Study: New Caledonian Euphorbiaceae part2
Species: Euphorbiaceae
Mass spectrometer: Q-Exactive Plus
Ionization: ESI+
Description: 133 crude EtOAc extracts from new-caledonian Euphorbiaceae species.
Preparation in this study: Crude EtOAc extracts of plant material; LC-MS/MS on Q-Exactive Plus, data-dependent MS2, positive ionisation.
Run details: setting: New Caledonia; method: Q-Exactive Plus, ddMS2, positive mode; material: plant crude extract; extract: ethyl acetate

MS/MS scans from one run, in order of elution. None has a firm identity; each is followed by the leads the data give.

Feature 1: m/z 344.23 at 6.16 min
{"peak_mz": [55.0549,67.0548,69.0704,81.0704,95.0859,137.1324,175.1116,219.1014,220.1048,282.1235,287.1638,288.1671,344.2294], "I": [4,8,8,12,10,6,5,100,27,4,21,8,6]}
Ion formula probably C22H31O3+. What was isolated is the M+1 isotope of that ion. (p = 0.55)

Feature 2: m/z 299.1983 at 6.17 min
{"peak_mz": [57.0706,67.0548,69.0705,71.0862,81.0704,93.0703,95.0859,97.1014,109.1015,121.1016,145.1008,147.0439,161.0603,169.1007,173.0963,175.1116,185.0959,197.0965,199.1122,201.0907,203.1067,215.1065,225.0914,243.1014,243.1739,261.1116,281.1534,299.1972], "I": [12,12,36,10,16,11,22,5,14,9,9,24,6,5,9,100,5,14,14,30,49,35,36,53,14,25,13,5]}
By mass alone: 121.1016 C9H13+, 109.1015 C8H13+, 95.0859 C7H11+, 93.0703 C7H9+, 81.0704 C6H9+, 71.0862 C5H11+, 69.0705 C5H9+, 67.0548 C5H7+. No confident formula. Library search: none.

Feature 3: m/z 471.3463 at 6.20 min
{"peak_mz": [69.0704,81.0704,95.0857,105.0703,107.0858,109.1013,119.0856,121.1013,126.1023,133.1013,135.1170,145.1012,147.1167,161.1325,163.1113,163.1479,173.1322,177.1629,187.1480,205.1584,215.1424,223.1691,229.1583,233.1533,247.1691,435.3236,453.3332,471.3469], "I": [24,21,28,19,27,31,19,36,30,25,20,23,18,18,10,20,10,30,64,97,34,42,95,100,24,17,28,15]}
By mass alone: 173.1322 C13H17+, 163.1479 C12H19+, 161.1325 C12H17+, 147.1167 C11H15+, 145.1012 C11H13+, 135.1170 C10H15+, 133.1013 C10H13+, 126.1023 C6H12N3+, 121.1013 C9H13+, 119.0856 C9H11+, 109.1013 C8H13+, 107.0858 C8H11+, 105.0703 C8H9+, 95.0857 C7H11+, 81.0704 C6H9+, 69.0704 C5H9+. No confident formula. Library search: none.

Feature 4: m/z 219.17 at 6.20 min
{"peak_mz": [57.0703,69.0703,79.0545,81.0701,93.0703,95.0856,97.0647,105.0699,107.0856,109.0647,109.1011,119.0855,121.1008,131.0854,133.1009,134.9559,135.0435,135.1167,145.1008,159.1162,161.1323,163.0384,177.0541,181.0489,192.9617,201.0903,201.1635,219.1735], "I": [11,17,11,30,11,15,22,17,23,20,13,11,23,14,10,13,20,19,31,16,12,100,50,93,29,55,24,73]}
By mass alone: 109.1011 C8H13+, 97.0647 C6H9O+, 69.0703 C5H9+, 57.0703 C4H9+. No confident formula. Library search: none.

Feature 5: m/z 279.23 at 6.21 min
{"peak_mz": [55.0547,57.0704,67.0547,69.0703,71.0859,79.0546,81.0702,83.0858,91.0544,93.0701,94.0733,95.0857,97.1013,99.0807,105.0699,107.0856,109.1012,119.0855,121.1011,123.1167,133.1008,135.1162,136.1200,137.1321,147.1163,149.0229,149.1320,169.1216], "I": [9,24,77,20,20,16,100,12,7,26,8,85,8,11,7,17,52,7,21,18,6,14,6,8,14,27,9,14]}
By mass alone: 123.1167 C9H15+, 121.1011 C9H13+, 119.0855 C9H11+, 109.1012 C8H13+, 107.0856 C8H11+, 105.0699 C8H9+, 99.0807 C6H11O+, 97.1013 C7H13+, 95.0857 C7H11+, 83.0858 C6H11+, 79.0546 C6H7+, 71.0859 C5H11+, 69.0703 C5H9+, 67.0547 C5H7+, 57.0704 C4H9+, 55.0547 C4H7+. No confident formula. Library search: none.

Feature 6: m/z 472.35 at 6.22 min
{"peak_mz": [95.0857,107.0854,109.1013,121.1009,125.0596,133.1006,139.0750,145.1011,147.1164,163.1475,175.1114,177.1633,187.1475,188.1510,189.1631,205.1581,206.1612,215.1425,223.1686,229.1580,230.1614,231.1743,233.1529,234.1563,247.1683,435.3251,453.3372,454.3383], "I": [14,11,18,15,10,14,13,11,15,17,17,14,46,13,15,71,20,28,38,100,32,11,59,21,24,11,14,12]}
Likely formula C30H46O4 ([M+H]+, ion C30H47O4+). What was isolated is the M+1 isotope of that ion. (p = 0.75)

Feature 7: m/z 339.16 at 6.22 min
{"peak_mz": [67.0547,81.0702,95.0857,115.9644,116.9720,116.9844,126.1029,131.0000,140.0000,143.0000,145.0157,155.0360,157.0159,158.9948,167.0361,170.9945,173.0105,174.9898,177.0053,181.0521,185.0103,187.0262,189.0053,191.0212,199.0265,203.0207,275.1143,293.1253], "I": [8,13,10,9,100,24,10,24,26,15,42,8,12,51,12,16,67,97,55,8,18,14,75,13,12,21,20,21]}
By mass alone: 126.1029 C6H12N3+, 95.0857 C7H11+, 81.0702 C6H9+, 67.0547 C5H7+. No confident formula. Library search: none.

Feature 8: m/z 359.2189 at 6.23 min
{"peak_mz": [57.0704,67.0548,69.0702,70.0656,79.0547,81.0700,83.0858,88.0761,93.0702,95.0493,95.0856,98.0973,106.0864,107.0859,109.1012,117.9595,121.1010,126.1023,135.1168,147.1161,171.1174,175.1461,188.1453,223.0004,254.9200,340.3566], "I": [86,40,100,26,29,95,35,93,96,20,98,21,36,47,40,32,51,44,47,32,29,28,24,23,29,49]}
By mass alone: 135.1168 C10H15+, 126.1023 C6H12N3+, 121.1010 C9H13+, 109.1012 C8H13+, 107.0859 C8H11+, 106.0864 C4H12NO2+, 95.0856 C7H11+, 95.0493 C6H7O+, 93.0702 C7H9+, 88.0761 C4H10NO+, 83.0858 C6H11+, 81.0700 C6H9+, 79.0547 C6H7+, 70.0656 C4H8N+, 69.0702 C5H9+, 67.0548 C5H7+, 57.0704 C4H9+. No confident formula. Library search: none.

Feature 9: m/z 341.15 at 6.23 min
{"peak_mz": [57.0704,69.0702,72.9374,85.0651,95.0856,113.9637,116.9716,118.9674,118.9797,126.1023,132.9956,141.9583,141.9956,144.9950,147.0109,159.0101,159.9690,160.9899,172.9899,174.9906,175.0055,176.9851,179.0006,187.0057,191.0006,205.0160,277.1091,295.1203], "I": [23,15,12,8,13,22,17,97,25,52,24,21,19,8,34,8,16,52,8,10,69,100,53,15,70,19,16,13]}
By mass alone: 126.1023 C6H12N3+, 95.0856 C7H11+, 85.0651 C5H9O+, 69.0702 C5H9+, 57.0704 C4H9+. No confident formula. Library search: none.

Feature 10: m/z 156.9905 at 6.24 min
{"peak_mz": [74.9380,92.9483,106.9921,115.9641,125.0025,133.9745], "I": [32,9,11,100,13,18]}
Reads as inorganic or metal-containing ion. A better scan would help confirm this. (p = 0.78)

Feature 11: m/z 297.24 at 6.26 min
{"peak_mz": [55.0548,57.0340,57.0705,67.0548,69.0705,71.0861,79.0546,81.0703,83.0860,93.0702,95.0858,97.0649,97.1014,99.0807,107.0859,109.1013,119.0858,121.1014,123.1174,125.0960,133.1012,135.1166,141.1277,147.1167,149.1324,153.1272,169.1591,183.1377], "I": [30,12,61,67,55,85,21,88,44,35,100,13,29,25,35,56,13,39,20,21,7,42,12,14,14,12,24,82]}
By mass alone: 97.1014 C7H13+, 97.0649 C6H9O+, 95.0858 C7H11+, 93.0702 C7H9+, 83.0860 C6H11+, 81.0703 C6H9+, 79.0546 C6H7+, 71.0861 C5H11+, 69.0705 C5H9+, 67.0548 C5H7+, 57.0705 C4H9+, 57.0340 C3H5O+, 55.0548 C4H7+. No confident formula. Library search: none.

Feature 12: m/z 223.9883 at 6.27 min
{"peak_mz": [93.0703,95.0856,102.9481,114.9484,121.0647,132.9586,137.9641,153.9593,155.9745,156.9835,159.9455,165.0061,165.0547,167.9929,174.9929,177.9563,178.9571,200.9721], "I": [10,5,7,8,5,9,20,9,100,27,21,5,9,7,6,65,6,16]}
Reads as inorganic or metal-containing ion. (p = 0.80)

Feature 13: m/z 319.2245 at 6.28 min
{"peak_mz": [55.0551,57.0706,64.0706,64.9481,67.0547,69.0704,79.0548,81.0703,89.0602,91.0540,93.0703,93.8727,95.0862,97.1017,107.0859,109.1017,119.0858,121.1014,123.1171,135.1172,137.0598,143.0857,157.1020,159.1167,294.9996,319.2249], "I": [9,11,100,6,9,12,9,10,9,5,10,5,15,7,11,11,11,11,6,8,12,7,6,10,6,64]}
By mass alone: 135.1172 C10H15+, 123.1171 C9H15+, 121.1014 C9H13+, 119.0858 C9H11+, 109.1017 C8H13+, 107.0859 C8H11+, 97.1017 C7H13+, 95.0862 C7H11+, 93.0703 C7H9+, 91.0540 C7H7+, 89.0602 C4H9O2+, 81.0703 C6H9+, 79.0548 C6H7+, 69.0704 C5H9+, 67.0547 C5H7+. No confident formula. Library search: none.

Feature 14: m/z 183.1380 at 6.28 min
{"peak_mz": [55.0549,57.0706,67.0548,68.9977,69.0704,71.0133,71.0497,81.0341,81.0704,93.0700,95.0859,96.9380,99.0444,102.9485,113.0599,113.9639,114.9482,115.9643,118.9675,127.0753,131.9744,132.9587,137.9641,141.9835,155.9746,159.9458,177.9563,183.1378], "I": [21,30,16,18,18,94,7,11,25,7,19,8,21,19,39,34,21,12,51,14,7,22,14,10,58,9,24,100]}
By mass alone: 127.0753 C7H11O2+, 113.0599 C6H9O2+, 99.0444 C5H7O2+, 95.0859 C7H11+, 93.0700 C7H9+, 81.0704 C6H9+, 81.0341 C5H5O+, 71.0497 C4H7O+, 71.0133 C3H3O2+, 69.0704 C5H9+, 67.0548 C5H7+, 57.0706 C4H9+, 55.0549 C4H7+. No confident formula. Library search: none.

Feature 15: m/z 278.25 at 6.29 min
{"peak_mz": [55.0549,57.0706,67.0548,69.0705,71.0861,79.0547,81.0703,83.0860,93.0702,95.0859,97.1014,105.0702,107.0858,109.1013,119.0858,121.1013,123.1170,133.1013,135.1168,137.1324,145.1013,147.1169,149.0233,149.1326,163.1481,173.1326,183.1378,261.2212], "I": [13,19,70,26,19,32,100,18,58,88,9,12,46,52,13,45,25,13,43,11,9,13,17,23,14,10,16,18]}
By mass alone: 119.0858 C9H11+, 109.1013 C8H13+, 107.0858 C8H11+, 105.0702 C8H9+, 97.1014 C7H13+, 95.0859 C7H11+, 93.0702 C7H9+, 83.0860 C6H11+, 81.0703 C6H9+, 79.0547 C6H7+, 71.0861 C5H11+, 69.0705 C5H9+, 67.0548 C5H7+, 55.0549 C4H7+. No confident formula. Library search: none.
